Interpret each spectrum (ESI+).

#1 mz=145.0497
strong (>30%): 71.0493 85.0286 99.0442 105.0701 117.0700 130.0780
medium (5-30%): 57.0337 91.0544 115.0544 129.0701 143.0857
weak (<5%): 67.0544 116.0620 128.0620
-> The ion is C6H9O4+. Observed at 960 s.

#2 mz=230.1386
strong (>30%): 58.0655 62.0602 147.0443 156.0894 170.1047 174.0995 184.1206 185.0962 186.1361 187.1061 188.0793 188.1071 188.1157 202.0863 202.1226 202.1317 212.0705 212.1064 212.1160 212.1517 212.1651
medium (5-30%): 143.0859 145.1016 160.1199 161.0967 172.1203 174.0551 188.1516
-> Best ion formula, uncertain: C11H20NO4+. Another ion of the same compound would help confirm this. Observed at 941 s.

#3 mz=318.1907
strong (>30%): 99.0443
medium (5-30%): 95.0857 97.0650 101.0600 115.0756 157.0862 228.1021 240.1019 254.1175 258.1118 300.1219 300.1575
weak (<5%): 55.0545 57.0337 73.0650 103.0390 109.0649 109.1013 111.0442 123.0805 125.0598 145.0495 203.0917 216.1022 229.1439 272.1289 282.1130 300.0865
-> C15H28NO6+; most likely C15H24O6 as [M+NH4]+. No structure assigned. Estimated probability 0.88. Observed at 843 s.
Peak assignments: 55.0545 C4H7+ | 73.0650 C4H9O+ | 95.0857 C7H11+ | 97.0650 C6H9O+ | 99.0443 C5H7O2+ | 101.0600 C5H9O2+ | 103.0390 C4H7O3+ | 115.0756 C6H11O2+ | 123.0805 C8H11O+ | 157.0862 C8H13O3+

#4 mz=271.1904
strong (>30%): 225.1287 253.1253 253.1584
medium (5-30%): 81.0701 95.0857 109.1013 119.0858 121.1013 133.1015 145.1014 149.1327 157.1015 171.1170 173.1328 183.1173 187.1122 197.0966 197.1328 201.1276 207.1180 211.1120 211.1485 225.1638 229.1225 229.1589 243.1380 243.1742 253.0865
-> Best ion formula, uncertain: C15H27O4+. This spectrum alone may not be enough to confirm it. Observed at 967 s.

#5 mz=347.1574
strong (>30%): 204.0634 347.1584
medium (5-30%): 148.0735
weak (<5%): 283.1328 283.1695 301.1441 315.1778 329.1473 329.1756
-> Best ion formula, uncertain: C16H24N2NaO5+. Estimated probability 0.59. Observed at 852 s.
Peak assignments: 148.0735 C7H11NNaO+ | 204.0634 C9H11NNaO3+ | 347.1584 C16H24N2NaO5+ (precursor)

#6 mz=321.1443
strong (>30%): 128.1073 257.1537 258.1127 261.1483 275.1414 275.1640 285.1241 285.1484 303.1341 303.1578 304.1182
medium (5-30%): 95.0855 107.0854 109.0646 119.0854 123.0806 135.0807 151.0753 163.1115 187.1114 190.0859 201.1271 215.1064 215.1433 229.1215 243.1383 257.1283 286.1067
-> Best ion formula, uncertain: C16H21N2O5+. This spectrum alone may not be enough to confirm it. Estimated probability 0.58. Observed at 869 s.
Peak assignments: 95.0855 C7H11+ | 107.0854 C8H11+ | 109.0646 C7H9O+ | 119.0854 C9H11+ | 123.0806 C8H11O+ | 128.1073 C7H14NO+ | 135.0807 C9H11O+ | 151.0753 C9H11O2+ | 163.1115 C11H15O+ | 187.1114 C13H15O+ | 190.0859 C11H12NO2+ | 201.1271 C14H17O+ | 215.1064 C14H15O2+ | 215.1433 C15H19O+ | 257.1283 C15H17N2O2+ loss of CH2O2 + H2O | 258.1127 C15H16NO3+ loss of CH5NO2 | 285.1241 C16H17N2O3+ loss of 2 H2O | 286.1067 C16H16NO4+ loss of H2O + NH3 | 303.1341 C16H19N2O4+ loss of H2O | 304.1182 C16H18NO5+ loss of NH3

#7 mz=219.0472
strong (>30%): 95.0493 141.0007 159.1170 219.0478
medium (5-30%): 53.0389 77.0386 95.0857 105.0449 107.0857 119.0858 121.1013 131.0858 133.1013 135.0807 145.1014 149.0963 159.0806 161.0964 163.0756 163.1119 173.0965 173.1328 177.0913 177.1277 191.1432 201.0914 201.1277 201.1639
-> Likely Diphenylsulfone, O=S(=O)(c1ccccc1)c1ccccc1 (C12H10O2S, [M+H]+). Likely class: Benzene and substituted derivatives. Estimated probability 0.78. Observed at 960 s.
Candidates for C12H10O2S [M+H]+, with the chance of each: Diphenylsulfone, O=S(=O)(c1ccccc1)c1ccccc1: 78% | none of these: 22%
Peak assignments: 53.0389 C4H5+ | 77.0386 C6H5+ phenyl | 95.0493 C6H7O+ | 119.0858 C9H11+ loss of C3O2S | 131.0858 C10H11+ loss of C2O2S | 141.0007 C6H5O2S+ (*S(=O)(=O)c1ccccc1) | 159.0806 C11H11O+ loss of COS | 219.0478 C12H11O2S+ (precursor)

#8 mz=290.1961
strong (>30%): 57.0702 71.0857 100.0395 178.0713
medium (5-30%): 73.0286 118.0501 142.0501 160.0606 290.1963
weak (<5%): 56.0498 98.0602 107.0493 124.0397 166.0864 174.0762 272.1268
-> C14H28NO5+; most likely C14H27NO5 as [M+H]+. No structure assigned. Estimated probability 0.75. Observed at 897 s.
Peak assignments: 56.0498 C3H6N+ | 57.0702 C4H9+ | 71.0857 C5H11+ | 73.0286 C3H5O2+ | 100.0395 C4H6NO2+ | 107.0493 C7H7O+ | 118.0501 C4H8NO3+ | 142.0501 C6H8NO3+ | 160.0606 C6H10NO4+ | 178.0713 C6H12NO5+ | 290.1963 C14H28NO5+ (precursor)

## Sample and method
Acquired on: Q Exactive HF
Method: LC-HRMS Q Exactive HF, positive mode
Setting: river, Luxembourg monitoring
Material: river surface water
Extract: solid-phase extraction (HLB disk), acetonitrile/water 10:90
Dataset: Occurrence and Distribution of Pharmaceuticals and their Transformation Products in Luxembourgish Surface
